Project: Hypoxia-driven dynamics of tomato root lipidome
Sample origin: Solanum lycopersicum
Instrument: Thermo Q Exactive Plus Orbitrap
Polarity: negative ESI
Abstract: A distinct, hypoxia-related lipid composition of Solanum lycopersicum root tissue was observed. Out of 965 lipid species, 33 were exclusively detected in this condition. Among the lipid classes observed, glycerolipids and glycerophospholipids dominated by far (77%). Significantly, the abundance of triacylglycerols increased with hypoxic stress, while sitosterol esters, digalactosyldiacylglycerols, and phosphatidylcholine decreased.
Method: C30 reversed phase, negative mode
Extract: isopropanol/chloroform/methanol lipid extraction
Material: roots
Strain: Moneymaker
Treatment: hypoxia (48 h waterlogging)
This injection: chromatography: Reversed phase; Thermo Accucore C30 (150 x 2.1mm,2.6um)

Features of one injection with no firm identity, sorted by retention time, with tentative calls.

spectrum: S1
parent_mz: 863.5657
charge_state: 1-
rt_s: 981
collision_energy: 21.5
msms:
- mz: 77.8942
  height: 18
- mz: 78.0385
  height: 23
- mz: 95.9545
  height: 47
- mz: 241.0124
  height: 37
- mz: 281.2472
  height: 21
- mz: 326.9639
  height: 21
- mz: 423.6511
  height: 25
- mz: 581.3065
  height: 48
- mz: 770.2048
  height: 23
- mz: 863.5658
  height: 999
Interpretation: Ion formula probably C45H84O13P-.

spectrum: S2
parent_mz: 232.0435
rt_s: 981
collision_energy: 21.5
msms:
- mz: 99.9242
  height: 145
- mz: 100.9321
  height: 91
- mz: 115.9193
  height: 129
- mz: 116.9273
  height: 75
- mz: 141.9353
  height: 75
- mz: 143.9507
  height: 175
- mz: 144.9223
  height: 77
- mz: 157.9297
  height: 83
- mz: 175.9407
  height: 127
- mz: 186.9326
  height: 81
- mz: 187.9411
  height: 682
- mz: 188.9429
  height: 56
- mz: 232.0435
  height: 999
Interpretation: Likely inorganic or metal-containing ion. (p = 0.80) The spectrum may be mixed.

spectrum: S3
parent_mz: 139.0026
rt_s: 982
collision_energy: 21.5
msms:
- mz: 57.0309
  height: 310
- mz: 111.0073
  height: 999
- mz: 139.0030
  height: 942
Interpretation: Likely inorganic or metal-containing ion. A better scan would help confirm this. (p = 0.78)

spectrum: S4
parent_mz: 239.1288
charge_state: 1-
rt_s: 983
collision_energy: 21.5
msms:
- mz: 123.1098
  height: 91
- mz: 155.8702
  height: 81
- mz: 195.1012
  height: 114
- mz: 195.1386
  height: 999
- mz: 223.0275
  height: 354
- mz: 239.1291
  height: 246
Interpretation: Mass differences fit CO2 to 195.1386. Ion formula probably C13H19O4-. (p = 0.63)

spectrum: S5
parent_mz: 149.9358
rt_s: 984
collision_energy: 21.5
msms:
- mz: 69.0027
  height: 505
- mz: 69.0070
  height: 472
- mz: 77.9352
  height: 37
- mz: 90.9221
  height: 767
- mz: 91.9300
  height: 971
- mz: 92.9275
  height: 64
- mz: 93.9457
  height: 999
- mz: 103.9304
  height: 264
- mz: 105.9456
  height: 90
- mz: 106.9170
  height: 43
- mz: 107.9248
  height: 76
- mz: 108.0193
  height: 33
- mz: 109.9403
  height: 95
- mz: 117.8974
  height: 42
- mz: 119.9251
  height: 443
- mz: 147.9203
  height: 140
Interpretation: Likely inorganic or metal-containing ion. (p = 0.80)

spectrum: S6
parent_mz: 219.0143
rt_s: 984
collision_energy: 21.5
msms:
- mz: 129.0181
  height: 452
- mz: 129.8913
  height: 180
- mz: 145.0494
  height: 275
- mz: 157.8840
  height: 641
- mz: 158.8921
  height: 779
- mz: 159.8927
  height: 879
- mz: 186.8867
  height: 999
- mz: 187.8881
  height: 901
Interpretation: Likely inorganic or metal-containing ion. (p = 0.80) The spectrum may be mixed.

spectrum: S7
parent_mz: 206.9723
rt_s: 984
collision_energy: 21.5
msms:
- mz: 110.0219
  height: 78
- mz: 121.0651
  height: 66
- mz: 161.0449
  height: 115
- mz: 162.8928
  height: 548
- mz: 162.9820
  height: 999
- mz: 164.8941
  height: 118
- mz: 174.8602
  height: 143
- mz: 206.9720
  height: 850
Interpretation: Likely inorganic or metal-containing ion. (p = 0.80) The spectrum may be mixed.

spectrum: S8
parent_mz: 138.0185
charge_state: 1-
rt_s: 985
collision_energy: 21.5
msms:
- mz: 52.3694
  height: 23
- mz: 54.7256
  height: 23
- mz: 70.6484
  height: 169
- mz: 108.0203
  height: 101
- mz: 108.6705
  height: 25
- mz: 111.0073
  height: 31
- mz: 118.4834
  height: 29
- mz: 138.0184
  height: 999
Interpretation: Likely inorganic or metal-containing ion. A better scan would help confirm this. (p = 0.78)

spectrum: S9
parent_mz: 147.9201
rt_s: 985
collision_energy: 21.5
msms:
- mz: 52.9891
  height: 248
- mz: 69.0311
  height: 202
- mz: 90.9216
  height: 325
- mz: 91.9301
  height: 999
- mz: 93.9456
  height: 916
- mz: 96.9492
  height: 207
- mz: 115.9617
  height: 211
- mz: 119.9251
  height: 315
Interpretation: Likely inorganic or metal-containing ion. (p = 0.80)

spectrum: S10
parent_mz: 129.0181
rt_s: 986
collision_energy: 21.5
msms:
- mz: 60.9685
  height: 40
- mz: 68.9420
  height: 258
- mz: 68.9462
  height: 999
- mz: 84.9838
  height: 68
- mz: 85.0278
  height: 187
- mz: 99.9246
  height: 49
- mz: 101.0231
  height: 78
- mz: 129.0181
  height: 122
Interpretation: Likely inorganic or metal-containing ion. A better scan would help confirm this. (p = 0.78) The spectrum may be mixed.

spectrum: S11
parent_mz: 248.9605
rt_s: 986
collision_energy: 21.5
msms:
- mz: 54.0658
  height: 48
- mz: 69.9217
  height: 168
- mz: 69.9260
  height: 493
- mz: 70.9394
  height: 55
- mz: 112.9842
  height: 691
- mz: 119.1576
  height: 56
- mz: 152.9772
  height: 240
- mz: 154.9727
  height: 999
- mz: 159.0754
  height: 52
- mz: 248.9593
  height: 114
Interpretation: Likely inorganic or metal-containing ion. (p = 0.80)

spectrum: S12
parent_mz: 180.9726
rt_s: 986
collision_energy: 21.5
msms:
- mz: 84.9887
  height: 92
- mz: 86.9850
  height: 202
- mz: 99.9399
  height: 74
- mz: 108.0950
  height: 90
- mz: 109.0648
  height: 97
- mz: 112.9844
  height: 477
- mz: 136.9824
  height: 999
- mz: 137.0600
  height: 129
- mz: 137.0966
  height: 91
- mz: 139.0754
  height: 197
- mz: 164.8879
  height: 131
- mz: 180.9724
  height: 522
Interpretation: Likely inorganic or metal-containing ion. (p = 0.80)

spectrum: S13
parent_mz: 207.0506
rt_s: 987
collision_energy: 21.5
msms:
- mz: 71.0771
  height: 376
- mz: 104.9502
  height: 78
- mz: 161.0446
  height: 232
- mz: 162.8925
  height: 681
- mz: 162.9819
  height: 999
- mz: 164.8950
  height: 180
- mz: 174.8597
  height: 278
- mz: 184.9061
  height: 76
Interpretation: Likely inorganic or metal-containing ion. (p = 0.80) The spectrum may be mixed.

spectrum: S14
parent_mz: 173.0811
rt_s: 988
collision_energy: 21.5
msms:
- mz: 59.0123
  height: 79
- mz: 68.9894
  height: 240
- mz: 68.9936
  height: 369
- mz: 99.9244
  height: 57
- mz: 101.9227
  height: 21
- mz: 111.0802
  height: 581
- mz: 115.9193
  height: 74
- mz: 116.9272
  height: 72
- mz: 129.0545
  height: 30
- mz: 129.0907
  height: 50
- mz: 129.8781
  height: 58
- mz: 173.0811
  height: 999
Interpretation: Likely inorganic or metal-containing ion. A better scan would help confirm this. (p = 0.78)

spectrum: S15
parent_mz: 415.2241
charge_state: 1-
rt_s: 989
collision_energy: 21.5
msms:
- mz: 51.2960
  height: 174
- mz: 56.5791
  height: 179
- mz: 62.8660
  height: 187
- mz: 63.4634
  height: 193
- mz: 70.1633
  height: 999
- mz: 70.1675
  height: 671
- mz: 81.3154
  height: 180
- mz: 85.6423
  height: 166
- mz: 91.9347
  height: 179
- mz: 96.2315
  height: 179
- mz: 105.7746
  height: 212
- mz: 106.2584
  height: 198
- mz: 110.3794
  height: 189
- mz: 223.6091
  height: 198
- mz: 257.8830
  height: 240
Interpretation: Ion formula probably C23H31N2O5-. Another ion of the same compound would help confirm this. Some main peaks are unassigned, so the spectrum may be mixed.

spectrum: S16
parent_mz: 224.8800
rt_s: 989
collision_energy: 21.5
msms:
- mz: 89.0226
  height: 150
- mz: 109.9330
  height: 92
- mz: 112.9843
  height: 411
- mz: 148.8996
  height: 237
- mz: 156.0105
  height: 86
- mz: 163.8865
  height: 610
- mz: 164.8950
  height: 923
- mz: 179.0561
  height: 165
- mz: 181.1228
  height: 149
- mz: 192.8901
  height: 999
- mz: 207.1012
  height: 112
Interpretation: Likely inorganic or metal-containing ion. (p = 0.80) The spectrum may be mixed.

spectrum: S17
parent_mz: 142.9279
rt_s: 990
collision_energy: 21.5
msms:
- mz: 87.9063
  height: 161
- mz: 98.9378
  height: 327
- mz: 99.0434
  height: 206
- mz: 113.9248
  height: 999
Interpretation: Likely inorganic or metal-containing ion. (p = 0.80) The spectrum may be mixed.

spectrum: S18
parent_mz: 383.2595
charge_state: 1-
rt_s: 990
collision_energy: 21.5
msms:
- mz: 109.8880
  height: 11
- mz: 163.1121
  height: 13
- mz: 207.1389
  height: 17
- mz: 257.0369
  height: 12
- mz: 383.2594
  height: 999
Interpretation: Ion formula probably C25H35O3-. (p = 0.79)

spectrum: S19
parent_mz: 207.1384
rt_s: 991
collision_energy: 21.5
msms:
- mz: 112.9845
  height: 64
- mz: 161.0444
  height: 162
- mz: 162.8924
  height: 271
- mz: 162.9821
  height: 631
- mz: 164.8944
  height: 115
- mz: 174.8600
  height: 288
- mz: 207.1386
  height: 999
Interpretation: Likely inorganic or metal-containing ion. (p = 0.80) The spectrum may be mixed.
